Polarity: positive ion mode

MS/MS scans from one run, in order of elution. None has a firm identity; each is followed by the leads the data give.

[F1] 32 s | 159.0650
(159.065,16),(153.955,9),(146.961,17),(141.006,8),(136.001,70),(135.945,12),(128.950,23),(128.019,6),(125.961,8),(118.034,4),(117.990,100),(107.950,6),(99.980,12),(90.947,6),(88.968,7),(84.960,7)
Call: Ion C7H11O4+, likely [M+H]+ of C7H10O4; structure open. Some main peaks are unassigned, so the spectrum may be mixed.

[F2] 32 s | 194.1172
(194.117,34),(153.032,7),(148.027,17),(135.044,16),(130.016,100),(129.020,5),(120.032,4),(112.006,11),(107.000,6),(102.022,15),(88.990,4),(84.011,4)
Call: Tentative composition C11H16NO2+. Some main peaks are unassigned, so the spectrum may be mixed.

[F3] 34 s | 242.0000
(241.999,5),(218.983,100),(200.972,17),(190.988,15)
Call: Likely inorganic or metal-containing ion. Confidence 0.80.

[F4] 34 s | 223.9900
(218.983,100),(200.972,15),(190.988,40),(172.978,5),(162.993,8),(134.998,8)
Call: Likely metal adduct ion. Confidence 0.58.

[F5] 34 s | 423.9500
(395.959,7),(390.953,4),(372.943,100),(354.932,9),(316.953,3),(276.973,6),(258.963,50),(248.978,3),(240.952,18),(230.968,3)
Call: Likely inorganic or metal-containing ion. Confidence 0.80.

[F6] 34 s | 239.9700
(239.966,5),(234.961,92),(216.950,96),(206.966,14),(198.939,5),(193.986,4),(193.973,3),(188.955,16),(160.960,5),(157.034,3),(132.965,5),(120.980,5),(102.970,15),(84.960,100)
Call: Likely inorganic or metal-containing ion. Confidence 0.80.

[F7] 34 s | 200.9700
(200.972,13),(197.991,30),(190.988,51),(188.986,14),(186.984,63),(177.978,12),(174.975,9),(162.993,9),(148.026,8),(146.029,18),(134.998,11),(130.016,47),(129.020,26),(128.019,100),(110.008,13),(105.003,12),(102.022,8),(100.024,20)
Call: Likely inorganic or metal-containing ion. This scan alone may not settle the call. Confidence 0.76.

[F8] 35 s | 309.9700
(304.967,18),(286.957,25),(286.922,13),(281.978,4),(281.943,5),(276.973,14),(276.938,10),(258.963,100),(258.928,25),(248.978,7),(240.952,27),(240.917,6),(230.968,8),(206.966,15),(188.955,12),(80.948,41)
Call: Likely inorganic or metal-containing ion. Confidence 0.80.

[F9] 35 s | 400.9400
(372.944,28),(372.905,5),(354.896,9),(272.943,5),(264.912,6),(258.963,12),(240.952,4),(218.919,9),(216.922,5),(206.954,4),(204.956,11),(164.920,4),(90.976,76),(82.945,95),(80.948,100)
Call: Likely inorganic or metal-containing ion. Confidence 0.80.

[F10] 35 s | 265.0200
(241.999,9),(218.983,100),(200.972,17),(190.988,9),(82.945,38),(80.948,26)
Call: Likely inorganic or metal-containing ion. Confidence 0.80.

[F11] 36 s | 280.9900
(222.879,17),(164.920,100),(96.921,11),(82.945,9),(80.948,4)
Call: Likely inorganic or metal-containing ion. Confidence 0.80.

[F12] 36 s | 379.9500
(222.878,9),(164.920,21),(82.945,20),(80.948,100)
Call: Likely inorganic or metal-containing ion. Confidence 0.80.

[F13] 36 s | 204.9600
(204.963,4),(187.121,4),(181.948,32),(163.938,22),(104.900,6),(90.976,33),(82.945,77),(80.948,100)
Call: Likely inorganic or metal-containing ion. Confidence 0.80.

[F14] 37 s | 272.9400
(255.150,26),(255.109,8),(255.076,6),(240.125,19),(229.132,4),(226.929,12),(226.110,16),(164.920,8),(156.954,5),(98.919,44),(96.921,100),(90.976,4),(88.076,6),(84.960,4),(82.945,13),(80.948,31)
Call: Likely inorganic or metal-containing ion. This scan alone may not settle the call. Confidence 0.78.

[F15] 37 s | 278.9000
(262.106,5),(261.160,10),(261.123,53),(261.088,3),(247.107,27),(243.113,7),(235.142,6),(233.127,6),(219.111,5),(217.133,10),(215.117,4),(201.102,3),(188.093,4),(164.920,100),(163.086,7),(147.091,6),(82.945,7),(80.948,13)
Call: Likely inorganic or metal-containing ion. This scan alone may not settle the call. Confidence 0.78.

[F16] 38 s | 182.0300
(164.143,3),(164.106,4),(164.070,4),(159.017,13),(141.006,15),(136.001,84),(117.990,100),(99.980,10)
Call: Candidate ion formulas, none certain: C5H12NO2S2+ 0.17.

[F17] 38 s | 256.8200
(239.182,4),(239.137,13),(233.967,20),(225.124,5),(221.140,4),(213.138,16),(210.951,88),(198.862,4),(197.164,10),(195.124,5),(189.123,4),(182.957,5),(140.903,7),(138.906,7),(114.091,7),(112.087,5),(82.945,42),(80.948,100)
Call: Likely inorganic or metal-containing ion. Confidence 0.80.

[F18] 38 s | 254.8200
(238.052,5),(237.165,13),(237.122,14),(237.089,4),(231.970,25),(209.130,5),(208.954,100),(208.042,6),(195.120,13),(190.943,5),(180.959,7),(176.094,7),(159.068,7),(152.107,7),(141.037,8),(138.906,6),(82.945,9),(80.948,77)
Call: Likely inorganic or metal-containing ion. Confidence 0.80.

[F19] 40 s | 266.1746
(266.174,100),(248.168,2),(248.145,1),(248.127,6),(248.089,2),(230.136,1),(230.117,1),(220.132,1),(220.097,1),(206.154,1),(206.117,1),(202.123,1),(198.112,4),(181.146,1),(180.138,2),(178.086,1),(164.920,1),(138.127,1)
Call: Ion formula C15H24NO3+; adduct and structure open. This scan alone may not settle the call.

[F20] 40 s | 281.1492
(281.149,100) <precursor>,(263.177,1),(263.138,22) <C14H19N2O3+>,(263.104,2),(249.122,2) <C13H17N2O3+>,(245.128,19) <C14H17N2O2+>,(237.124,1),(235.143,1) <C13H19N2O2+>,(222.879,5),(219.149,2) <C13H19N2O+>,(217.134,1) <C13H17N2O+>,(195.112,1) <C10H15N2O2+>,(193.132,1),(181.097,1) <C9H13N2O2+>,(165.102,5) <C9H13N2O+>,(164.920,31),(163.086,3) <C9H11N2O+>,(147.091,7) <C9H11N2+>
Call: Tentative composition C14H21N2O4+. Another ion of the same compound would help confirm this. Confidence 0.64.

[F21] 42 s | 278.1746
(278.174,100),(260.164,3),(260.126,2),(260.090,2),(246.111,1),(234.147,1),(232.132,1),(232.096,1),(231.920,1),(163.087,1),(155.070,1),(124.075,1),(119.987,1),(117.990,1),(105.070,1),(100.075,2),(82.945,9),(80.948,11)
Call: Ion formula C16H24NO3+; adduct and structure open. This scan alone may not settle the call.

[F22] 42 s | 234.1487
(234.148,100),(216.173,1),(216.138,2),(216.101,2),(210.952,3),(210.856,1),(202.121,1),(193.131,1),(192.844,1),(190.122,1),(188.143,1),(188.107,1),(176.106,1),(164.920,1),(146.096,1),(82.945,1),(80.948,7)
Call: Ion formula C14H20NO2+; adduct and structure open. This scan alone may not settle the call.

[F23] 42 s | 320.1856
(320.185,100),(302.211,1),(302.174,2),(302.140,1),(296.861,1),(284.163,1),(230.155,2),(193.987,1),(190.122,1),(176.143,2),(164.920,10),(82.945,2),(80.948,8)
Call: Tentative composition C18H26NO4+. This scan alone may not settle the call.

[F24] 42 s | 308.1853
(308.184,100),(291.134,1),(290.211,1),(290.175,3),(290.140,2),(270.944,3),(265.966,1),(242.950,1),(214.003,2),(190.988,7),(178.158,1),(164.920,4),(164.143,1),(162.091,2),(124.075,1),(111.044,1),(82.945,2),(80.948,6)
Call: Ion formula C17H26NO4+; adduct and structure open. This scan alone may not settle the call.

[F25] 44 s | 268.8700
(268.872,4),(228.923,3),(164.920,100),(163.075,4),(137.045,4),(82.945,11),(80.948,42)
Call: Likely inorganic or metal-containing ion. Confidence 0.80.
